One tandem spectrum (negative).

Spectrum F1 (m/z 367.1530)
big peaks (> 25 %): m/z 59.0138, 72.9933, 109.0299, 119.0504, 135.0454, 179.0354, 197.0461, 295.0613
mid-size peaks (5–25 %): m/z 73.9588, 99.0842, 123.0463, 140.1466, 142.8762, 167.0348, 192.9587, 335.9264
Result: Low-mass fragments fit 109.0299 C6H5O2-, 72.9933 C2HO3-, 59.0138 C2H3O2-. CE 27.5.
